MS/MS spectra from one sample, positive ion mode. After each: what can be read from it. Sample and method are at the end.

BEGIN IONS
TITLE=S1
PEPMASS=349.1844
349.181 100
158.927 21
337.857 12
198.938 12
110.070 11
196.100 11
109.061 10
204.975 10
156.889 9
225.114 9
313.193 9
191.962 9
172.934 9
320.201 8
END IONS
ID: Tentative composition C18H23F2N4O+. A better scan would help confirm this. tR 2.4 min.

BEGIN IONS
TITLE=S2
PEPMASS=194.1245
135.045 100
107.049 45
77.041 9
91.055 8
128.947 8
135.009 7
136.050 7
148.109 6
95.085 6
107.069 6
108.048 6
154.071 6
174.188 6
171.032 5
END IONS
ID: Fragments with one fitting formula: 95.085 C7H11+. No confident formula. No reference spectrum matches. tR 4.0 min.

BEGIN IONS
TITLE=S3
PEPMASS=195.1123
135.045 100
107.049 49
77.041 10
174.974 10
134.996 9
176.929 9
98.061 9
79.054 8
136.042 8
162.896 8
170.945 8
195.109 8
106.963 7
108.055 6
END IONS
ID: The ion is C10H15N2O2+. A better scan would help confirm this. tR 1.4 min.

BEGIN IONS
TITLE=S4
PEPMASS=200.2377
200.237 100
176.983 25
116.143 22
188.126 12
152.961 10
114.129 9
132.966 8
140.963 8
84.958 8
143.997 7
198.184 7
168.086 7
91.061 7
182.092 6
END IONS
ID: Tentative composition C13H30N+. tR 3.8 min.

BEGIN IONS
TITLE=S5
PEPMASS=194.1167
135.045 100 C8H7O2+ loss of C3H9N
107.050 73 C7H7O+ loss of C4H9NO
136.048 19
98.984 7
133.070 6
177.023 5
154.074 5
177.085 5
126.079 5
174.077 5
174.901 5
194.117 4 C11H16NO2+ (precursor)
117.060 4
97.967 4
END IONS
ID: The ion is C11H16NO2+. A better scan would help confirm this. tR 3.1 min.

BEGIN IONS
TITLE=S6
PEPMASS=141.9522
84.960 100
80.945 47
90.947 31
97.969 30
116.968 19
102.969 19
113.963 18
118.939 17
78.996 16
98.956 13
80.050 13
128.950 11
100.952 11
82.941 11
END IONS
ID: Likely inorganic or metal-containing ion. tR 1.2 min.

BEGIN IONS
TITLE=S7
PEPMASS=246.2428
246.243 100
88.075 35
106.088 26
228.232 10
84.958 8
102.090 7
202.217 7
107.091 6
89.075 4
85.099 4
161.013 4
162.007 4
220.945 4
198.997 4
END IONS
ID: The ion is C14H32NO2+. tR 3.6 min.

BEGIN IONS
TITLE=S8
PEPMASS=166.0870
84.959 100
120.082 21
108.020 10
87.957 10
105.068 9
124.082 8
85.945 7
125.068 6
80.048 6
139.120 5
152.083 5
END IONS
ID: The ion is C9H12NO2+. Much of the strong signal is not assigned to this ion. tR 3.9 min.

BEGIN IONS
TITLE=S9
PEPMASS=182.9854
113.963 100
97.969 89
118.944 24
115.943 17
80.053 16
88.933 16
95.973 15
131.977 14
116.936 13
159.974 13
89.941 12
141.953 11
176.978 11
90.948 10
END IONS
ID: Likely inorganic or metal-containing ion. tR 1.8 min.

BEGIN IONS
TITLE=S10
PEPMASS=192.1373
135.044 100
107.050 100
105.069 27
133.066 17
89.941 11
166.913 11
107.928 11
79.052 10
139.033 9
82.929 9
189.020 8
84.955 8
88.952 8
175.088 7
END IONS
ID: The ion is C12H18NO+. A better scan would help confirm this. Much of the strong signal is not assigned to this ion. tR 2.3 min.

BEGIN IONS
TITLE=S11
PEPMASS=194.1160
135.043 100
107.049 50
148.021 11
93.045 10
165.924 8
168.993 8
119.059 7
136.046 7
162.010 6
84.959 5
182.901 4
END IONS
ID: Neutral losses: C3H9N to 135.043. No confident formula. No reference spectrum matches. tR 3.9 min.

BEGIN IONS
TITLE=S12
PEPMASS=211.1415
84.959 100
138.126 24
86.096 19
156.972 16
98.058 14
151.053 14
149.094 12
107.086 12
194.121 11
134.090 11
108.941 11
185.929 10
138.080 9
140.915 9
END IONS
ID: Fragments with one fitting formula: 86.096 C5H12N+. No confident formula. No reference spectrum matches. tR 2.1 min.

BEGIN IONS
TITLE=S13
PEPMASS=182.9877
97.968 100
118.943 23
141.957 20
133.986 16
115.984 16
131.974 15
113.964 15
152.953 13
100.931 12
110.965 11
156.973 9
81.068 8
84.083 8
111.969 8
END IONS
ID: Likely inorganic or metal-containing ion. tR 1.9 min.

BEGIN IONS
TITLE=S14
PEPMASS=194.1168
135.044 100 C8H7O2+ loss of C3H9N
107.049 68 C7H7O+ loss of C4H9NO
194.118 19 C11H16NO2+ (precursor)
136.048 11
105.075 5
79.052 3
140.028 3
181.133 3
128.965 3
118.923 3
121.084 3
95.051 3
117.890 3
134.020 3
END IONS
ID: The ion is C11H16NO2+. A better scan would help confirm this. tR 2.3 min.

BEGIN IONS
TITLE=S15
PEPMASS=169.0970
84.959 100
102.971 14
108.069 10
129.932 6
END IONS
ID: Tentative composition C8H13N2O2+. Much of the strong signal is not assigned to this ion. tR 1.9 min.

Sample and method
MS platform: maXis
Sample metadata: method: polar C18 reverse phase, positive ESI, maXis Q-ToF; run type: blank
Project: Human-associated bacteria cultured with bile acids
